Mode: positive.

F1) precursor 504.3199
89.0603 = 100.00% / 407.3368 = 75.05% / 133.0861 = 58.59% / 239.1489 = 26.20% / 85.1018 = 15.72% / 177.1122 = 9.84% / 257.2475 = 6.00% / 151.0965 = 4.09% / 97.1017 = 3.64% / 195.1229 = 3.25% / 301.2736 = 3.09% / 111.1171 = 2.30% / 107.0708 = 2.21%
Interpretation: Likely C12-alkyl-5-ethoxy-sulfate, CCCCCCCCCCCCOCCOCCOCCOCCOCCOS(=O)(=O)O or a close isomer (C22H46O9S, [M+NH4]+). Class: Organic sulfuric acids and derivatives. (p = 0.74). tR 11.4 min.
Annotated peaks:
- m/z 407.3368 C22H47O6+ (H3NO3S lost)
- m/z 257.2475 C16H33O2+
- m/z 239.1489 C10H23O6+
- m/z 177.1122 C8H17O4+
- m/z 151.0965 C6H15O4+
- m/z 89.0603 C4H9O2+
- m/z 85.1018 C6H13+
Chance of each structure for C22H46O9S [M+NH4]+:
- C12-alkyl-5-ethoxy-sulfate, CCCCCCCCCCCCOCCOCCOCCOCCOCCOS(=O)(=O)O 74%
- something else 26%

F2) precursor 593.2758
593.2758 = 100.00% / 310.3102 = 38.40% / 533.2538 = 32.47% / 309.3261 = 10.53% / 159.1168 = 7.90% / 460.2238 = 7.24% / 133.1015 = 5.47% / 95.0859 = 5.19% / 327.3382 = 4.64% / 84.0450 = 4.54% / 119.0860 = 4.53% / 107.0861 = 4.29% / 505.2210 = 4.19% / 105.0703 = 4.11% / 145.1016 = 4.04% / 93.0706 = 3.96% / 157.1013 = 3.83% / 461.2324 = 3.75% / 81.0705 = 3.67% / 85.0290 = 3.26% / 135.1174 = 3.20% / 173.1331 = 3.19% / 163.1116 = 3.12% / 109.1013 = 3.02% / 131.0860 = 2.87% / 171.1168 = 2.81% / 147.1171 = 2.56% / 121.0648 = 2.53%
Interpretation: Tentative composition C35H37N4O5+. This scan alone may not settle the call. tR 11.3 min.

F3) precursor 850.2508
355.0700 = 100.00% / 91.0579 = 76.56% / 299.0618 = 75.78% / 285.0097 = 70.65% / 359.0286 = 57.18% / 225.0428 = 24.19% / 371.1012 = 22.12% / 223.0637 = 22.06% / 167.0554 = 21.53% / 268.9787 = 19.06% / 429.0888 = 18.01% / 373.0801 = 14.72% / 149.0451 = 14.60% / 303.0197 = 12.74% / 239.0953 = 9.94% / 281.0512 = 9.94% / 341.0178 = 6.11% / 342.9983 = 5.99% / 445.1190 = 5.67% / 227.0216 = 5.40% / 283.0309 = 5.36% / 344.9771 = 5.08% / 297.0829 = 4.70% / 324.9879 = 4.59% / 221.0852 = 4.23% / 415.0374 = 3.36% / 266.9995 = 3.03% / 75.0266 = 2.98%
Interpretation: Reads as siloxane background ion. (p = 0.95). tR 11.3 min.

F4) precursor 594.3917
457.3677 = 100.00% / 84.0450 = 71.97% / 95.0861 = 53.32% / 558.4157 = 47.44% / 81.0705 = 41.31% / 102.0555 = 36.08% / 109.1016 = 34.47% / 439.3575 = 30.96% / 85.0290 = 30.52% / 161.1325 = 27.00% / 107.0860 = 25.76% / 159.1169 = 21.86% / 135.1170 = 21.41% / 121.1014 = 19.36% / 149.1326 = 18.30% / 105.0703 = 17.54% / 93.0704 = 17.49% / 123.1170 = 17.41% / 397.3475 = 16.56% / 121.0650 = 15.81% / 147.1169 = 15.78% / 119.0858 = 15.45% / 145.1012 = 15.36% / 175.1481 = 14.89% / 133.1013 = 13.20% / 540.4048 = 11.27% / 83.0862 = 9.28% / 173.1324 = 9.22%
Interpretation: Formula candidates: C33H57NO6P+, score 0.68. If C33H57NO6P+: main product ions: 457.3677 C30H49O3+, 439.3575 C30H47O2+, 397.3475 C28H45O+, 175.1481 C13H19+, 173.1324 C13H17+, 161.1325 C12H17+, 149.1326 C11H17+, 147.1169 C11H15+, 135.1170 C10H15+, 123.1170 C9H15+, 121.1014 C9H13+, 121.0650 C8H9O+, 119.0858 C9H11+, 109.1016 C8H13+, 107.0860 C8H11+, 105.0703 C8H9+, 102.0555 C4H8NO2+, 95.0861 C7H11+, 93.0704 C7H9+, 85.0290 C4H5O2+, 84.0450 C4H6NO+, 83.0862 C6H11+, 81.0705 C6H9+. tR 11.3 min.

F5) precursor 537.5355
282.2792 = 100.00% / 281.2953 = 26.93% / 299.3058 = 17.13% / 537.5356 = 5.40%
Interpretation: Likely N-[2-(hexadecanoylamino)ethyl]hexadecanamide, CCCCCCCCCCCCCCCC(=O)NCCNC(=O)CCCCCCCCCCCCCCC or a close isomer (C34H68N2O2, [M+H]+). Class: Fatty Acyls. (p = 0.73). tR 11.2 min.
Annotated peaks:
- m/z 537.5356 precursor
- m/z 299.3058 C18H39N2O+
- m/z 282.2792 C18H36NO+
- m/z 281.2953 C18H37N2+
Chance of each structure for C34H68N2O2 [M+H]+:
- N-[2-(hexadecanoylamino)ethyl]hexadecanamide, CCCCCCCCCCCCCCCC(=O)NCCNC(=O)CCCCCCCCCCCCCCC 73%
- 2-hexyl-N-[2-(2-hexyldecanoylamino)ethyl]decanamide, CCCCCCCCC(CCCCCC)C(=O)NCCNC(=O)C(CCCCCC)CCCCCCCC 4%
- something else 23%

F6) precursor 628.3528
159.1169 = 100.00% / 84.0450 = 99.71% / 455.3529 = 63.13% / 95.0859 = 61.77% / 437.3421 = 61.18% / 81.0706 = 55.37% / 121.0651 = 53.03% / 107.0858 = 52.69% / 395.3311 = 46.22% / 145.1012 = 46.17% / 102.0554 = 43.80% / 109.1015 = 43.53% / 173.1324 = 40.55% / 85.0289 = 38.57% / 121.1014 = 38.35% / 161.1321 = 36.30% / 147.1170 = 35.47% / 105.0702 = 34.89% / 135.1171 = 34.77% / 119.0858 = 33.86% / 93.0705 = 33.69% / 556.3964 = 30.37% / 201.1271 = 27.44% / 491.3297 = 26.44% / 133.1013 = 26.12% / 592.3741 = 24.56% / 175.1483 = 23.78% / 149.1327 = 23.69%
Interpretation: Reads as siloxane background ion. This scan alone may not settle the call. (p = 0.93). tR 11.4 min.

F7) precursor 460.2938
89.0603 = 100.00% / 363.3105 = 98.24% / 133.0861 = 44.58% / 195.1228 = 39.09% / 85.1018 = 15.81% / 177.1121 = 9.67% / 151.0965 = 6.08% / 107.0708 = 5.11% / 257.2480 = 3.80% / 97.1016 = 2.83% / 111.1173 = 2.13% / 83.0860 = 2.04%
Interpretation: Likely CCCCCCCCCCCCOCCOCCOCCOCCOS(=O)(=O)O or a close isomer (C20H42O8S, [M+NH4]+). (p = 0.75). tR 11.3 min.
Annotated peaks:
- m/z 363.3105 C20H43O5+ (H3NO3S lost)
- m/z 195.1228 C8H19O5+
- m/z 177.1121 C8H17O4+
- m/z 151.0965 C6H15O4+
- m/z 107.0708 C4H11O3+
- m/z 89.0603 C4H9O2+
- m/z 85.1018 C6H13+
Chance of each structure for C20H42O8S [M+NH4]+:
- CCCCCCCCCCCCOCCOCCOCCOCCOS(=O)(=O)O 75%
- something else 25%

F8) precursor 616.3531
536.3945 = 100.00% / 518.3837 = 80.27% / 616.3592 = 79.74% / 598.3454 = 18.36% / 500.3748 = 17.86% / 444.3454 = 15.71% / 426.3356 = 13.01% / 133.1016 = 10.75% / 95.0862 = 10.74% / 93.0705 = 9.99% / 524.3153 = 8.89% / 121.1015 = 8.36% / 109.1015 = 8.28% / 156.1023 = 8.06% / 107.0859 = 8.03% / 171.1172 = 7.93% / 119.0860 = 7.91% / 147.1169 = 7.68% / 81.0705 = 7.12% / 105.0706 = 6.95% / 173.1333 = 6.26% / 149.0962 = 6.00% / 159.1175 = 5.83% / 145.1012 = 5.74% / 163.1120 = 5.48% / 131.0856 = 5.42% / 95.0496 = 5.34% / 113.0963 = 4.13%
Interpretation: Mass differences fit H2O to 598.3454. Low-mass fragments fit 173.1333 C13H17+, 171.1172 C13H15+, 163.1120 C11H15O+, 156.1023 C8H14NO2+, 149.0962 C10H13O+, 147.1169 C11H15+, 131.0856 C10H11+, 121.1015 C9H13+, 119.0860 C9H11+, 109.1015 C8H13+, 107.0859 C8H11+, 105.0706 C8H9+, 95.0862 C7H11+, 95.0496 C6H7O+, 93.0705 C7H9+, 81.0705 C6H9+. tR 11.2 min.

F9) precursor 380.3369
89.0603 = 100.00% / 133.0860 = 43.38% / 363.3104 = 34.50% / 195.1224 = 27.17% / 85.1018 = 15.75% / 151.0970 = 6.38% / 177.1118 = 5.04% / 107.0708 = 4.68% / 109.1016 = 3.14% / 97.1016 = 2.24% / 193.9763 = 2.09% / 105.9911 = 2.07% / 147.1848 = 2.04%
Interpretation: Likely 3,6,9,12-Tetraoxatetracosan-1-ol, CCCCCCCCCCCCOCCOCCOCCOCCO or a close isomer (C20H42O5, [M+NH4]+). Class: Organooxygen compounds. (p = 0.83). tR 11.3 min.
Annotated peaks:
- m/z 363.3104 C20H43O5+ (NH3 lost)
- m/z 195.1224 C8H19O5+ (C12H27N lost)
- m/z 151.0970 C6H15O4+
- m/z 107.0708 C4H11O3+
- m/z 85.1018 C6H13+
Chance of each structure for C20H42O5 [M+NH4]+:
- 3,6,9,12-Tetraoxatetracosan-1-ol, CCCCCCCCCCCCOCCOCCOCCOCCO 83%
- 2-[2-[2-[2-(3-methylundecoxy)ethoxy]ethoxy]ethoxy]ethanol, CCCCCCCCC(C)CCOCCOCCOCCOCCO 6%
- something else 11%

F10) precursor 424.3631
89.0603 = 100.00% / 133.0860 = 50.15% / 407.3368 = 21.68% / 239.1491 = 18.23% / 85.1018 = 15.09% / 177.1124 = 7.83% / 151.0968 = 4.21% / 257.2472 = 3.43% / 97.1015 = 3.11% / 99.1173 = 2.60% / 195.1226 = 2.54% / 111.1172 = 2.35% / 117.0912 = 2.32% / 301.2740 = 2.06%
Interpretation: Likely Laureth-5, CCCCCCCCCCCCOCCOCCOCCOCCOCCO or a close isomer (C22H46O6, [M+NH4]+). Class: Organooxygen compounds. (p = 0.82). tR 11.4 min.
Annotated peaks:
- m/z 407.3368 C22H47O6+ (NH3 lost)
- m/z 239.1491 C10H23O6+ (C12H27N lost)
- m/z 151.0968 C6H15O4+
- m/z 85.1018 C6H13+
Chance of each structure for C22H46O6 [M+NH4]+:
- Laureth-5, CCCCCCCCCCCCOCCOCCOCCOCCOCCO 82%
- something else 18%

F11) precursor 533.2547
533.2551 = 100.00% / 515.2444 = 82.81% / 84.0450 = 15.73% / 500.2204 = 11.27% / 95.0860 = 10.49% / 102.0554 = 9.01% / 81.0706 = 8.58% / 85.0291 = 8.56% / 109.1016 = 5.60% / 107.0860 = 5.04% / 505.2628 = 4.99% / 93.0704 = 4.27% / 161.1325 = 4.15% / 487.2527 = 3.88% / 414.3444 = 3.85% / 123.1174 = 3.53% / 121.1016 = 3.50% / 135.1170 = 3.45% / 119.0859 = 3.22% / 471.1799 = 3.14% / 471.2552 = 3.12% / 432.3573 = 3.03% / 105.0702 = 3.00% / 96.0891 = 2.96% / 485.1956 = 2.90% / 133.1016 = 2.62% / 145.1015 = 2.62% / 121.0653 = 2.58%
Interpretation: Tentative composition C33H33N4O3+. (p = 0.56). tR 11.4 min.
Annotated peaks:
- m/z 533.2551 precursor
- m/z 515.2444 C33H31N4O2+ (H2O lost)
- m/z 505.2628 C32H33N4O2+ (CO lost)
- m/z 161.1325 C12H17+
- m/z 135.1170 C10H15+
- m/z 123.1174 C9H15+
- m/z 121.1016 C9H13+
- m/z 109.1016 C8H13+
- m/z 107.0860 C8H11+
- m/z 102.0554 C4H8NO2+
- m/z 95.0860 C7H11+
- m/z 93.0704 C7H9+
- m/z 85.0291 C4H5O2+
- m/z 84.0450 C4H6NO+
- m/z 81.0706 C6H9+

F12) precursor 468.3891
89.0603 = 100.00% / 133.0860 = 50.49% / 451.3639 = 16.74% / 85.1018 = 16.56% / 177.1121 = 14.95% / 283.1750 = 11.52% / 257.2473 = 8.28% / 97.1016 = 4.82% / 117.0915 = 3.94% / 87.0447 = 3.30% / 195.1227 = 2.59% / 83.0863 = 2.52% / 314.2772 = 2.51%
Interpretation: C24H54NO7+; most likely C24H50O7 as [M+NH4]+. No structure assigned. Class: Organooxygen compounds. (p = 0.81). tR 11.5 min.
Annotated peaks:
- m/z 451.3639 C24H51O7+ (NH3 lost)
- m/z 283.1750 C12H27O7+ (C12H27N lost)
- m/z 97.1016 C7H13+
- m/z 85.1018 C6H13+
Chance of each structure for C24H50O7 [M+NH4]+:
- Hexaethylene glycol monododecyl ether, CCCCCCCCCCCCOCCOCCOCCOCCOCCOCCO 38%
- CCCCCCCCCCC(C)OCCOCCOCCOCCOCCOCCO (in silico) 5%
- something else 57%

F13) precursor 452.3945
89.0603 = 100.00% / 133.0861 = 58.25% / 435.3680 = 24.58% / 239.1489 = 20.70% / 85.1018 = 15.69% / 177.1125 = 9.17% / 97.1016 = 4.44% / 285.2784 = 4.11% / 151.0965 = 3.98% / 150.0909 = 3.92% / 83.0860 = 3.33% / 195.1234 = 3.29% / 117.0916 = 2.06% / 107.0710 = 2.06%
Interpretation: Likely CCCCCCCCCCCCCCOCCOCCOCCOCCOCCO or a close isomer (C24H50O6, [M+NH4]+). Class: Organooxygen compounds. (p = 0.72). tR 11.3 min.
Annotated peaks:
- m/z 435.3680 C24H51O6+ (NH3 lost)
- m/z 239.1489 C10H23O6+
- m/z 97.1016 C7H13+
- m/z 85.1018 C6H13+
Chance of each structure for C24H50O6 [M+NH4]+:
- CCCCCCCCCCCCCCOCCOCCOCCOCCOCCO 72%
- something else 28%

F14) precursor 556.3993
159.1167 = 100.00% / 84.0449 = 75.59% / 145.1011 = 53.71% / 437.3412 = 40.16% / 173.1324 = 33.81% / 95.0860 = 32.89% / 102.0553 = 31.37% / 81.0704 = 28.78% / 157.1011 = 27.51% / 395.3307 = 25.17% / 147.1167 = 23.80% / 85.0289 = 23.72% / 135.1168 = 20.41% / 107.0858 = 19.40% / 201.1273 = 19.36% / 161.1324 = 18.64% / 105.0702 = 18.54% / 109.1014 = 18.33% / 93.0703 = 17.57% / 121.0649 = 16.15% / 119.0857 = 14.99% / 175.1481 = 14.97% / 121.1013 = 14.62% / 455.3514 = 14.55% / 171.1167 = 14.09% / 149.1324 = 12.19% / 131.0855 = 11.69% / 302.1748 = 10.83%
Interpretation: C34H54NO5+; most likely C34H53NO5 as [M+H]+. No structure assigned. (p = 0.86). tR 11.5 min.
Annotated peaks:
- m/z 395.3307 C28H43O+ (C6H11NO4 lost)
- m/z 201.1273 C14H17O+
- m/z 175.1481 C13H19+
- m/z 173.1324 C13H17+
- m/z 171.1167 C13H15+
- m/z 161.1324 C12H17+
- m/z 157.1011 C12H13+
- m/z 149.1324 C11H17+
- m/z 147.1167 C11H15+
- m/z 135.1168 C10H15+
- m/z 131.0855 C10H11+
- m/z 121.1013 C9H13+
- m/z 121.0649 C8H9O+
- m/z 119.0857 C9H11+
- m/z 109.1014 C8H13+
- m/z 107.0858 C8H11+
- m/z 105.0702 C8H9+
- m/z 102.0553 C4H8NO2+
- m/z 95.0860 C7H11+
- m/z 93.0703 C7H9+
- m/z 85.0289 C4H5O2+
- m/z 84.0449 C4H6NO+
- m/z 81.0704 C6H9+

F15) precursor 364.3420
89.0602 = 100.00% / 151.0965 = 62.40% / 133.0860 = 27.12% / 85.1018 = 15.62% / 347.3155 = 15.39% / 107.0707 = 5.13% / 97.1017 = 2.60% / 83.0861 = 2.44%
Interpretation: Tentatively 2-[2-(2-tetradecoxyethoxy)ethoxy]ethanol, CCCCCCCCCCCCCCOCCOCCOCCO or a related isomer (C20H42O4, [M+NH4]+). Class: Organooxygen compounds. (p = 0.61). tR 11.3 min.
Annotated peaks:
- m/z 347.3155 C20H43O4+ (NH3 lost)
- m/z 151.0965 C6H15O4+
- m/z 107.0707 C4H11O3+
- m/z 85.1018 C6H13+
Chance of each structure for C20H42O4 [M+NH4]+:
- 2-[2-(2-tetradecoxyethoxy)ethoxy]ethanol, CCCCCCCCCCCCCCOCCOCCOCCO 61%
- something else 39%

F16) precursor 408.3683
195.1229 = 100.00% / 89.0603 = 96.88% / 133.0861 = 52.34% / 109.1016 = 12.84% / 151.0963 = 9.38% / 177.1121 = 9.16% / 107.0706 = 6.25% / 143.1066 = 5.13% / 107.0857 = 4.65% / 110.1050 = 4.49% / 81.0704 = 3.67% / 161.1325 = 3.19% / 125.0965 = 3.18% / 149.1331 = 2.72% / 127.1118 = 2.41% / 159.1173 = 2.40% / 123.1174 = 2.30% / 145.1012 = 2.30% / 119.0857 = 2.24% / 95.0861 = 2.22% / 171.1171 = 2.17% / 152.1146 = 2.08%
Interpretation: Tentatively 2-[2-[2-(2-tetradecoxyethoxy)ethoxy]ethoxy]ethanol, CCCCCCCCCCCCCCOCCOCCOCCOCCO or a related isomer (C22H46O5, [M+NH4]+). Class: Organooxygen compounds. (p = 0.62). tR 11.2 min.
Annotated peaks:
- m/z 195.1229 C8H19O5+
- m/z 151.0963 C6H15O4+
- m/z 143.1066 C8H15O2+
- m/z 109.1016 C8H13+
- m/z 107.0857 C8H11+
- m/z 107.0706 C4H11O3+
Chance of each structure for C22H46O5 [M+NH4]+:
- 2-[2-[2-(2-tetradecoxyethoxy)ethoxy]ethoxy]ethanol, CCCCCCCCCCCCCCOCCOCCOCCOCCO 62%
- something else 38%

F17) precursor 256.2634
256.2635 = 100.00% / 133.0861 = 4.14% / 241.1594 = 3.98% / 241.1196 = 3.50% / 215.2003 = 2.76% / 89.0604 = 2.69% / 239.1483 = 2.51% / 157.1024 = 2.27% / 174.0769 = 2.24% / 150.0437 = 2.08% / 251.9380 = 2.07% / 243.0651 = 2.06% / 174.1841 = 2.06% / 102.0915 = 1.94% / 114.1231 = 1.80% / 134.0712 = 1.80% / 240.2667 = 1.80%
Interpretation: Composition C16H34NO+; not identified further. This scan alone may not settle the call. tR 11.2 min.

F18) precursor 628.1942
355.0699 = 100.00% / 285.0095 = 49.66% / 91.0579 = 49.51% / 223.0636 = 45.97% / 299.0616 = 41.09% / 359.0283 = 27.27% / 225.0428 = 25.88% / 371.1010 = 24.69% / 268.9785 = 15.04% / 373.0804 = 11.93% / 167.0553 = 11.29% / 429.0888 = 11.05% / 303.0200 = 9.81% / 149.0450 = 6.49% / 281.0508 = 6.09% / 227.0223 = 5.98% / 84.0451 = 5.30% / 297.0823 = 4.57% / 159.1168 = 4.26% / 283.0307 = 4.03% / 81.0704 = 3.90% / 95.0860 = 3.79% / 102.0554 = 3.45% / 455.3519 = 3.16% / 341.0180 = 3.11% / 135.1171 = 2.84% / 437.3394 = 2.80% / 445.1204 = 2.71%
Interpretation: Reads as siloxane background ion. (p = 0.95). tR 11.5 min.

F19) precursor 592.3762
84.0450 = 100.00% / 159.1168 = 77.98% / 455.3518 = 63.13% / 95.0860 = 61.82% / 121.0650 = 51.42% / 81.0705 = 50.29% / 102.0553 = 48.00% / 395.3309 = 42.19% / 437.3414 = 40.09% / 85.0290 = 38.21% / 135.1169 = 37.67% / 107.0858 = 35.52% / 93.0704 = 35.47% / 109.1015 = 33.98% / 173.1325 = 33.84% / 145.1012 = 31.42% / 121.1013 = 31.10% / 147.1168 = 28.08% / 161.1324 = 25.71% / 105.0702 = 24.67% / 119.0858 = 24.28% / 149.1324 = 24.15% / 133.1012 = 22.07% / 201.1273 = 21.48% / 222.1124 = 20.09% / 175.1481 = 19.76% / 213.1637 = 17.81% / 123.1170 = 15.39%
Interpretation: Formula candidates: C33H55NO6P+, score 0.61. If C33H55NO6P+: fragment formulas: 222.1124 C12H16NO3+, 213.1637 C16H21+, 201.1273 C14H17O+, 175.1481 C13H19+, 173.1325 C13H17+, 161.1324 C12H17+, 149.1324 C11H17+, 147.1168 C11H15+, 135.1169 C10H15+, 123.1170 C9H15+, 121.1013 C9H13+, 121.0650 C8H9O+, 119.0858 C9H11+, 109.1015 C8H13+, 107.0858 C8H11+, 105.0702 C8H9+, 102.0553 C4H8NO2+, 95.0860 C7H11+, 93.0704 C7H9+, 85.0290 C4H5O2+, 84.0450 C4H6NO+, 81.0705 C6H9+. tR 11.3 min.

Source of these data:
Source given for the study: environmental samples
MS platform: Q Exactive
Preparation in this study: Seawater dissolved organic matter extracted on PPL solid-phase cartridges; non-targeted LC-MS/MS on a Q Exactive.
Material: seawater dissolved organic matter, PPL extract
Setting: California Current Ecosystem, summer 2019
Extract: PPL solid-phase extraction
Dataset: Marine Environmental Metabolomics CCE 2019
